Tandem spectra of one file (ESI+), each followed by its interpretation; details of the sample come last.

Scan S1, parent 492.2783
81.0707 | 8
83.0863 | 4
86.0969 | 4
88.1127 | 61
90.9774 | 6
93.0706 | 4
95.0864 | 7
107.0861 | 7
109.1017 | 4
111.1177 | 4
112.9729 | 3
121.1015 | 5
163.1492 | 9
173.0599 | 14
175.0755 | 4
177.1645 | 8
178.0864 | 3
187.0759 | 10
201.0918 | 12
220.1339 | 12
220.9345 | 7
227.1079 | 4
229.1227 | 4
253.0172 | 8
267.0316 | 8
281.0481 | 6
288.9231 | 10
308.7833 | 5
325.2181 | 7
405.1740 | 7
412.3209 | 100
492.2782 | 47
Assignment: Best ion formula, uncertain: C27H42NO5S+. Class: Steroids and steroid derivatives. Confidence 0.82. tR 7.3 min.
Fragment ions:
  492.2782 C27H42NO5S+ (precursor)
  412.3209 C27H42NO2+ (SO3 lost)
  405.1740 C22H29O5S+ (C5H13N lost)
  325.2181 C22H29O2+
  281.0481 C13H13O5S+
  253.0172 C11H9O5S+
  220.1339 C13H18NO2+
  201.0918 C13H13O2+
  187.0759 C12H11O2+
  177.1645 C13H21+
  173.0599 C11H9O2+
  163.1492 C12H19+
  121.1015 C9H13+
  109.1017 C8H13+
  107.0861 C8H11+
  95.0864 C7H11+
  93.0706 C7H9+
  88.1127 C5H14N+
  81.0707 C6H9+

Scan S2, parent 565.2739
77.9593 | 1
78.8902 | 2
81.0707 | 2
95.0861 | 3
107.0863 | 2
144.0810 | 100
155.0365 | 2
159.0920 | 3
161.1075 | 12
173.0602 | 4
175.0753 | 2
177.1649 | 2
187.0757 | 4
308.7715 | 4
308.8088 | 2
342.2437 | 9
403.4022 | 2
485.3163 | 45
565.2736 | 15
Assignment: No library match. No formula scored well. tR 6.2 min.

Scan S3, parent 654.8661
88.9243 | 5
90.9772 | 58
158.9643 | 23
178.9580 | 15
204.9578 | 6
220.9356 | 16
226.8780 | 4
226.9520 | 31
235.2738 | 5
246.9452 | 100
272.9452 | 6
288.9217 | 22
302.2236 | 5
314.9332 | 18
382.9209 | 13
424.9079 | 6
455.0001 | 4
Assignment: Reads as inorganic or metal-containing ion. Confidence 0.80. tR 0.6 min.

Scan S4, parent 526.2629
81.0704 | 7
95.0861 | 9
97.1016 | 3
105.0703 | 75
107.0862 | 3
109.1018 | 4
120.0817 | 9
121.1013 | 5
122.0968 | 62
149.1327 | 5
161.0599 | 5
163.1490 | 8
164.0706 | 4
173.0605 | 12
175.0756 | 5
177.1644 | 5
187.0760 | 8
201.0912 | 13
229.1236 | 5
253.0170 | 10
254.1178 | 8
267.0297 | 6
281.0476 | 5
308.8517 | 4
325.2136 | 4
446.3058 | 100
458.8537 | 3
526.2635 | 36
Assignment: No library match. Formula candidates: C30H40NO5S+ (100% of fragment height). Top candidate: [M+H]+ of C30H39NO5S. Under C30H40NO5S+: fragments: 446.3058 C30H40NO2+, 254.1178 C16H16NO2+, 253.0170 C11H9O5S+, 229.1236 C15H17O2+, 201.0912 C13H13O2+, 187.0760 C12H11O2+, 177.1644 C13H21+, 175.0756 C11H11O2+, 173.0605 C11H9O2+, 164.0706 C9H10NO2+, 163.1490 C12H19+, 161.0599 C10H9O2+, 149.1327 C11H17+, 122.0968 C8H12N+, 121.1013 C9H13+, 120.0817 C8H10N+, 105.0703 C8H9+, 95.0861 C7H11+, 81.0704 C6H9+. Mass differences fit SO3 to 446.3058. tR 7.8 min.

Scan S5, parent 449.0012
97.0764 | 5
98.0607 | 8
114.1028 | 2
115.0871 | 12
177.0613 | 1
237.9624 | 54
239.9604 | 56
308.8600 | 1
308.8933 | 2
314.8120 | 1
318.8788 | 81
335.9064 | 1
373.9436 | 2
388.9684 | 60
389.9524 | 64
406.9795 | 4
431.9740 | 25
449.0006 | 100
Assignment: Reads as inorganic or metal-containing ion. Confidence 0.65. tR 3.8 min.

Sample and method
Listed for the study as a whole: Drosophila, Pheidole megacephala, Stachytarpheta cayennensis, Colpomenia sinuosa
MS platform: Q Exactive
Run details: method: C18 reverse phase, positive mode, Q Exactive; extract: methanol-water (4:1); latitude and longitude as deposited: 21.64 N, 158.07 W; material: insect
Study: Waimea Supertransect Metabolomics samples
